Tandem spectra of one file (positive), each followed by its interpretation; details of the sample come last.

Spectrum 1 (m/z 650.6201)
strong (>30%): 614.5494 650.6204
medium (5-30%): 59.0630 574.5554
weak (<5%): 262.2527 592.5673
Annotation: Reads as inorganic or metal-containing ion. Eluted at 451 s.

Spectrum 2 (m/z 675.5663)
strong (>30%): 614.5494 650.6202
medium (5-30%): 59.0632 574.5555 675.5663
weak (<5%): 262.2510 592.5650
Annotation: Reads as inorganic or metal-containing ion. Eluted at 451 s.

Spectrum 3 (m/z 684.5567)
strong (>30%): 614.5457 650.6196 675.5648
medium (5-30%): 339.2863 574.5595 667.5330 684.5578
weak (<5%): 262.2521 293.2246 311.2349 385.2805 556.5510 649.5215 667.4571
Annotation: The ion is C43H74NO5+. This scan alone may not settle the call. Some main peaks are unassigned, so the spectrum may be mixed. Eluted at 451 s.

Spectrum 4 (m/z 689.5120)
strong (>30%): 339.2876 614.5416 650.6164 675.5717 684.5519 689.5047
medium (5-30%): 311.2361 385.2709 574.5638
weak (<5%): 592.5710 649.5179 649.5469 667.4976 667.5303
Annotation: Reads as inorganic or metal-containing ion. Eluted at 452 s.

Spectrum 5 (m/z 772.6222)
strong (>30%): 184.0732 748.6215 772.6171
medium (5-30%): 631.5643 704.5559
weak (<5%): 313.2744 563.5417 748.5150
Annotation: Ion formula probably C44H87NO7P+. Eluted at 452 s.

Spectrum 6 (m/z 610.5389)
strong (>30%): 262.2531 [C18H32N+] 313.2745 [C19H37O3+] 337.2738 [C21H37O3+] 574.5537 575.5043 [C37H67O4+ (H2O + NH3 lost)] 610.5405 [precursor]
medium (5-30%): 149.0225 [C8H5O3+] 205.0868 [C12H13O3+] 263.2357 [C18H31O+] 279.1597 [C16H23O4+] 280.2641 [C18H34NO+] 391.2875 413.2667 593.5119 [C37H69O5+ (NH3 lost)]
Annotation: The ion is C37H72NO5+. Likely class: Glycerolipids. Eluted at 453 s.

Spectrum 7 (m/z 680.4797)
strong (>30%): 551.3275 [C34H48O4P+] 607.3900 [C38H56O4P+ (C4H11N lost)] 663.4520 [C42H64O4P+ (NH3 lost)]
medium (5-30%): 439.2025 [C26H32O4P+] 495.2648 [C30H40O4P+] 680.4797 [precursor]
weak (<5%): 339.2905 383.1402 643.5344 660.5601 661.3416
Annotation: Tentatively Tris(2,4-di-tert-butylphenyl)phosphate, CC(C)(C)c1ccc(OP(=O)(Oc2ccc(C(C)(C)C)cc2C(C)(C)C)Oc2ccc(C(C)(C)C)cc2C(C)(C)C)c(C(C)(C)C)c1 (C42H63O4P, [M+NH4]+). Eluted at 454 s.
Chance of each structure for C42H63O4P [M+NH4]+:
- Tris(2,4-di-tert-butylphenyl)phosphate, CC(C)(C)c1ccc(OP(=O)(Oc2ccc(C(C)(C)C)cc2C(C)(C)C)Oc2ccc(C(C)(C)C)cc2C(C)(C)C)c(C(C)(C)C)c1 (53%)
- tris(3,5-ditert-butylphenyl) phosphate, CC(C)(C)c1cc(OP(=O)(Oc2cc(C(C)(C)C)cc(C(C)(C)C)c2)Oc2cc(C(C)(C)C)cc(C(C)(C)C)c2)cc(C(C)(C)C)c1 (4%)
- something else (43%)

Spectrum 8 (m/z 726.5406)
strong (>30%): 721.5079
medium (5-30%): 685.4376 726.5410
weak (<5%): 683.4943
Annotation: Ion formula probably C39H78NNaO7P+. This scan alone may not settle the call. Some main peaks are unassigned, so the spectrum may be mixed. Eluted at 454 s.

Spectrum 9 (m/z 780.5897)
strong (>30%): 389.3038 [C25H41O3+] 392.2910 [C20H43NO4P+] 639.5702 [C43H75O3+] 780.5890 [precursor]
medium (5-30%): 512.3133 [C27H47NO6P+] 750.5599 [C44H79O7P+•] 774.6356
weak (<5%): 294.3143 307.2987 [C21H39O+] 358.3101 466.3280 724.5270 762.5798 [C45H81NO6P+ (H2O lost)] 778.0965
Annotation: Tentatively the lipid PE O-40:5 (C45H82NO7P, [M+H]+). Eluted at 454 s.

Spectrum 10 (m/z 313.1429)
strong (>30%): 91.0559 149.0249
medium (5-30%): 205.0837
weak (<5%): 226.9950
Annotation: Ion formula probably C19H21O4+. This scan alone may not settle the call. Some main peaks are unassigned, so the spectrum may be mixed. Eluted at 455 s.

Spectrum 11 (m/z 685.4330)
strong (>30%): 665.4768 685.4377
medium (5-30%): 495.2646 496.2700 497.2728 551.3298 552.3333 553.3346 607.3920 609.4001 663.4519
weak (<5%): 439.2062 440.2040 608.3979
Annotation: Ion formula probably C42H63NaO4P+. This scan alone may not settle the call. Eluted at 456 s.

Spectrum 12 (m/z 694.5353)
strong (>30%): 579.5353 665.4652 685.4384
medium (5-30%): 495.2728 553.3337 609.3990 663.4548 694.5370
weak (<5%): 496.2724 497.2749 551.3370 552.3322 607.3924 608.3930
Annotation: Ion formula probably C37H77NO8P+. This scan alone may not settle the call. Some main peaks are unassigned, so the spectrum may be mixed. Eluted at 456 s.

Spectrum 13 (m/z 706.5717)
strong (>30%): 565.5555 [C37H73O3+] 579.5347 [C37H71O4+] 685.4367 706.5740 [precursor]
medium (5-30%): 609.3959 665.4602 665.5049 694.5432
weak (<5%): 314.2802 495.2615 551.3273 553.3361 607.3899 663.4523
Annotation: Ion formula probably C39H81NO7P+. Likely class: Glycerophospholipids. Eluted at 456 s.

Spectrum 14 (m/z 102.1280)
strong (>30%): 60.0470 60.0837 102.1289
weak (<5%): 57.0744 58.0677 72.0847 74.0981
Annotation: Ion formula probably C6H16N+. Eluted at 458 s.

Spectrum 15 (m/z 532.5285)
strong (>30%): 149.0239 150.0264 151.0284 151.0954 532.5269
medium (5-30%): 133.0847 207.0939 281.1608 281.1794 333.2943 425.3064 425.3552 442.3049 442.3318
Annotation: Ion formula probably C32H70NO4+. This scan alone may not settle the call. Some main peaks are unassigned, so the spectrum may be mixed. Eluted at 458 s.

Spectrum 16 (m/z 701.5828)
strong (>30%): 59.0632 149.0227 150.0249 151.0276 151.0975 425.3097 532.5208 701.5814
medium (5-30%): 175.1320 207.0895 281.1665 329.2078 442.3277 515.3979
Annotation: Ion formula probably C43H77N2O5+. This ion alone may not settle the call. Eluted at 458 s.

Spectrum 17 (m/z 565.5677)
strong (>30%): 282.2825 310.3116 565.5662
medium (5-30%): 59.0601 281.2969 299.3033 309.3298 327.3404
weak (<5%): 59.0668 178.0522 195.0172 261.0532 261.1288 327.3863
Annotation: Ion formula probably C36H73N2O2+. This scan alone may not settle the call. Eluted at 460 s.

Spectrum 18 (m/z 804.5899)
strong (>30%): 641.5883 [C43H77O3+] 782.6033 804.5906 [precursor]
medium (5-30%): 385.2729 420.3235 663.5700 761.5430 [C43H79NaO7P+ (C2H5N lost)]
weak (<5%): 358.3118 413.2657 414.2723 599.5047 723.4988 782.5339
Annotation: Ion formula probably C45H84NNaO7P+. Eluted at 461 s.

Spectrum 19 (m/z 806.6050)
strong (>30%): 806.6011 [precursor]
medium (5-30%): 392.2918 [C20H43NO4P+] 415.3195 [C27H43O3+] 641.5867 [C43H77O3+] 665.5868 [C45H77O3+] 782.6046 804.5900
weak (<5%): 184.0724 [C5H15NO4P+] 385.2733 420.3232 [C22H47NO4P+] 538.3289 [C29H49NO6P+] 663.5703 750.5450 761.5450 [C45H78O7P+ (C2H7N lost)]
Annotation: The ion is C47H85NO7P+. This scan alone may not settle the call. Eluted at 462 s.

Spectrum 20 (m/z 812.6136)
strong (>30%): 806.6042 812.6132 [precursor]
medium (5-30%): 415.3205 627.5344 629.5455 665.5876 753.5390 [C41H79NaO8P+ (C3H9N lost)]
weak (<5%): 146.9813 184.0733 392.2929 607.5685 782.6045 804.5879 810.0153
Annotation: Ion formula probably C44H88NNaO8P+. Eluted at 462 s.

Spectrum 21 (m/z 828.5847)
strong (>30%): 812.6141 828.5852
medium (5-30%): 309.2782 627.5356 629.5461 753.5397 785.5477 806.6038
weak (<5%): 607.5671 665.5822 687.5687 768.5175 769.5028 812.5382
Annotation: Ion formula probably C47H84NNaO7P+. This ion alone may not settle the call. Eluted at 462 s.

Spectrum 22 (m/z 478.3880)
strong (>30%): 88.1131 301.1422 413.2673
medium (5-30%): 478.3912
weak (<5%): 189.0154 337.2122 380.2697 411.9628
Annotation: Ion formula probably C29H52NO4+. This scan alone may not settle the call. Some main peaks are unassigned, so the spectrum may be mixed. Eluted at 464 s.

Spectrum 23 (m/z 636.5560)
strong (>30%): 301.1416 313.2735 [C19H37O3+] 363.2892 [C23H39O3+] 413.2666 478.3909 [C29H52NO4+] 601.5137 619.5306 [C39H71O5+ (NH3 lost)] 636.5564 [precursor]
medium (5-30%): 289.2533 [C20H33O+]
weak (<5%): 271.2413 [C20H31+] 337.2151 337.2820 339.2941 478.4927
Annotation: The ion is C39H74NO5+. Likely class: Glycerolipids. Eluted at 464 s.

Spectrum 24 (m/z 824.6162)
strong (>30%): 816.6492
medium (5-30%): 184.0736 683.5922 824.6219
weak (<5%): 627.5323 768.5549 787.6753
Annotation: Ion formula probably C47H87NO8P+. Some main peaks are unassigned, so the spectrum may be mixed. Eluted at 465 s.

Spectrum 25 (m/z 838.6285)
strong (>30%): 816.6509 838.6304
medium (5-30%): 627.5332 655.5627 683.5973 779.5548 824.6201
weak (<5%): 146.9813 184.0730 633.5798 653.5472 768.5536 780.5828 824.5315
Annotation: Ion formula probably C46H90NNaO8P+. Eluted at 465 s.

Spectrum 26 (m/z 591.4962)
strong (>30%): 591.4952 [precursor]
medium (5-30%): 313.2747 [C19H37O3+] 551.5049 [C35H67O4+ (HNaO lost)]
weak (<5%): 239.2375 257.2499 569.5164 586.5377 589.6125
Annotation: Ion formula probably C35H68NaO5+. Eluted at 469 s.

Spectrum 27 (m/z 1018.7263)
strong (>30%): 1018.7257 [precursor]
medium (5-30%): 184.0729 [C5H15NO4P+] 1015.4763
weak (<5%): 124.9998 [C2H6O4P+] 579.5382 633.5850 708.4954 774.6043 796.5887
Annotation: Probably PC 54:12, C62H100NO8P, as [M+H]+. Eluted at 470 s.

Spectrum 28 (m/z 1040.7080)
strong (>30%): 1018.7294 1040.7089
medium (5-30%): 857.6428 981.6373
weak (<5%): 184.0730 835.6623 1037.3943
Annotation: The ion is C62H100NNaO8P+. Eluted at 470 s.

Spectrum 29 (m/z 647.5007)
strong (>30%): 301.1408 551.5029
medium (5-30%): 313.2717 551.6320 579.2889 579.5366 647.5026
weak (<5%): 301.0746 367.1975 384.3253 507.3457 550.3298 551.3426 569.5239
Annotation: Reads as inorganic or metal-containing ion. This scan alone may not settle the call. Eluted at 471 s.

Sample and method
Sample origin: Mus musculus
Material: retinal tissue
Genotype: Abca1/Abcg1 double knockout, cone specific
Time: 1 year old
Title: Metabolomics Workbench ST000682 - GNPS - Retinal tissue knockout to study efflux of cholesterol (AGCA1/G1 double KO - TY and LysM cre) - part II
